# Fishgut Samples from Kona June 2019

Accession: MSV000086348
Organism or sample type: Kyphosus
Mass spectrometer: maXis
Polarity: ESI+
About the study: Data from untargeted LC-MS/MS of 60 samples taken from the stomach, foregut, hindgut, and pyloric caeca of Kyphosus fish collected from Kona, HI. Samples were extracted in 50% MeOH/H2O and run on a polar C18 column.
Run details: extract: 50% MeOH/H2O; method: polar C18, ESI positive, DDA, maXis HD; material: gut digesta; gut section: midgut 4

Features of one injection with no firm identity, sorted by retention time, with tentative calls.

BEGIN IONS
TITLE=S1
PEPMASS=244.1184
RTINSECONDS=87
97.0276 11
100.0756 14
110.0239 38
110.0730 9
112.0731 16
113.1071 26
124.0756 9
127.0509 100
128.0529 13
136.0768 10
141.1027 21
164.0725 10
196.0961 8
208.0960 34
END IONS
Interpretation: Ion formula probably C11H18NO5+. Another ion of the same compound would help confirm this. Some main peaks are unassigned, so the spectrum may be mixed.

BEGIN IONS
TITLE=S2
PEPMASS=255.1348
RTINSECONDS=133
84.0806 10 C5H10N+ (loss of C7H9NO4)
94.0653 8 C6H8N+ (loss of C6H11NO4)
120.0813 37 C8H10N+ (loss of C4H9NO4)
131.0853 6 C10H11+ (loss of C2H8N2O4)
132.0807 9 C9H10N+ (loss of C3H9NO4)
133.0892 17 C9H11N+•
134.0952 7
146.0966 10 C10H12N+ (loss of C2H7NO4)
148.1121 100 C10H14N+ (loss of C2H5NO4)
149.1183 8
163.1236 7 C10H15N2+ (loss of C2H4O4)
166.0865 6 C9H12NO2+ (loss of C3H7NO2)
175.1233 23 C11H15N2+ (loss of CH4O4)
176.1252 7
END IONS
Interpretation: Ion C12H19N2O4+, likely [M+H]+ of C12H18N2O4; structure open. Confidence 0.89.
Ranked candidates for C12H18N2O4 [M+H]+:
- 0.30 pyrraline, NC(CCCCn1c(C=O)ccc1CO)C(=O)O
- 0.70 something else

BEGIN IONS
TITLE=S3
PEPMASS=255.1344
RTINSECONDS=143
84.0813 11 C5H10N+ (loss of C7H9NO4)
94.0660 8 C6H8N+ (loss of C6H11NO4)
96.0818 4
120.0812 10 C8H10N+ (loss of C4H9NO4)
132.0801 8 C9H10N+ (loss of C3H9NO4)
133.0872 17
146.0958 8 C10H12N+ (loss of C2H7NO4)
148.0750 4
148.1115 100 C10H14N+ (loss of C2H5NO4)
149.1156 12
158.0970 20 C11H12N+ (loss of CH7NO4)
163.1243 8
175.1233 28 C11H15N2+ (loss of CH4O4)
176.1089 5
END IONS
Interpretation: Ion C12H19N2O4+, likely [M+H]+ of C12H18N2O4; structure open. Confidence 0.90.
Ranked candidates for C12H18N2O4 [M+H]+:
- 0.30 pyrraline, NC(CCCCn1c(C=O)ccc1CO)C(=O)O
- 0.70 something else

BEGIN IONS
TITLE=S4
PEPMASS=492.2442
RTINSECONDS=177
102.0562 10
104.0550 7
115.0873 7 C5H11N2O+
120.0796 15
130.0513 22
136.0736 7
147.0769 37 C5H11N2O3+
148.0596 7
176.1083 19
185.1651 9 C10H21N2O+
227.1001 11
241.0818 7 C10H13N2O5+
244.1295 100 C10H18N3O4+
245.1314 18
END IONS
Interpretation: Ion C23H34N5O7+, likely [M+H]+ of C23H33N5O7; structure open. Confidence 0.86.
Ranked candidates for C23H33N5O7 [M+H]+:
- 0.15 CC(O)C(N)C(=O)NC(Cc1ccccc1)C(=O)N1CCCC1C(=O)NC(CCC(N)=O)C(=O)O (in silico)
- 0.85 something else

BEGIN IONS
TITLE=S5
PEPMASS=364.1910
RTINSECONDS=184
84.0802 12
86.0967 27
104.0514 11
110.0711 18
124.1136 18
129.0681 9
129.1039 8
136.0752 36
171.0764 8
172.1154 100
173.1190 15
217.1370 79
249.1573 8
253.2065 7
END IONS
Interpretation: By mass alone: 171.0764 C7H11N2O3+, 110.0711 C5H8N3+, 86.0967 C5H12N+, 84.0802 C5H10N+. Possible markers: 110.0711 (histidine immonium), 86.0967 (leucine or isoleucine immonium). Formula candidates: C15H30N3O5S+ (75% of fragment height).

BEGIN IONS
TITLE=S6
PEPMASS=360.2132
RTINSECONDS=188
84.0448 7 C4H6NO+
86.0966 100 C5H12N+
102.0543 5 C4H8NO2+
110.0719 17 C5H8N3+
116.0718 8
129.1044 6
130.0603 9 C4H8N3O2+
136.0795 5
171.0790 11 C10H9N3+•
172.1178 5
199.1792 24
200.1808 7
227.1761 5 C12H23N2O2+ (loss of C4H7NO4)
247.1268 15
END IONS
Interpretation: Tentatively Glu-Val-Leu, CC(C)CC(NC(=O)C(NC(=O)C(N)CCC(=O)O)C(C)C)C(=O)O or a related isomer (C16H29N3O6, [M+H]+). This scan alone may not settle the call. Confidence 0.50.
Ranked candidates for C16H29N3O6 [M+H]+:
- 0.10 Glu-Val-Leu, CC(C)CC(NC(=O)C(NC(=O)C(N)CCC(=O)O)C(C)C)C(=O)O
- 0.08 Glu-Leu-Val, CC(C)CC(NC(=O)C(N)CCC(=O)O)C(=O)NC(C(=O)O)C(C)C
- 0.04 Glu-Val-Ile, CCC(C)C(NC(=O)C(NC(=O)C(N)CCC(=O)O)C(C)C)C(=O)O
- 0.03 Glu-Ile-Val, CCC(C)C(NC(=O)C(N)CCC(=O)O)C(=O)NC(C(=O)O)C(C)C
- 0.75 something else

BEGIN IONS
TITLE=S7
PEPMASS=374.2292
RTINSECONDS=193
84.0449 10 C4H6NO+
84.0816 11 C5H10N+
86.0966 100 C5H12N+
87.1001 8
110.0717 12 C5H8N3+
116.0727 11
120.0819 10 C8H10N+
129.1026 20 C6H13N2O+
130.0539 7
136.0751 17 C8H10NO+
148.0604 21 C5H10NO4+
199.1815 35 C11H23N2O+ (loss of C6H9NO5)
227.1745 7
261.1436 21 C11H21N2O5+ (loss of C6H11NO)
END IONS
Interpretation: Tentatively Ile-Ile-Glu, CCC(C)C(N)C(=O)NC(C(=O)NC(CCC(=O)O)C(=O)O)C(C)CC or a related isomer (C17H31N3O6, [M+H]+). Confidence 0.51.
Ranked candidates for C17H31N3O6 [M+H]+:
- 0.16 Ile-Ile-Glu, CCC(C)C(N)C(=O)NC(C(=O)NC(CCC(=O)O)C(=O)O)C(C)CC
- 0.10 Leu-Leu-Glu, CC(C)CC(N)C(=O)NC(CC(C)C)C(=O)NC(CCC(=O)O)C(=O)O
- 0.07 Ile-Leu-Glu, CCC(C)C(N)C(=O)NC(CC(C)C)C(=O)NC(CCC(=O)O)C(=O)O
- 0.05 Leu-Ile-Glu, CCC(C)C(NC(=O)C(N)CC(C)C)C(=O)NC(CCC(=O)O)C(=O)O
- 0.62 something else

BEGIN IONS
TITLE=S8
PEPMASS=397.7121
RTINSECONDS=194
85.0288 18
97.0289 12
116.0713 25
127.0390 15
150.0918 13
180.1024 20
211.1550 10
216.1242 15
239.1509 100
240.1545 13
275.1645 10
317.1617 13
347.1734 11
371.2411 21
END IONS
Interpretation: By mass alone: 150.0918 C9H12NO+, 116.0713 C5H10NO2+, 97.0289 C5H5O2+, 85.0288 C4H5O2+.
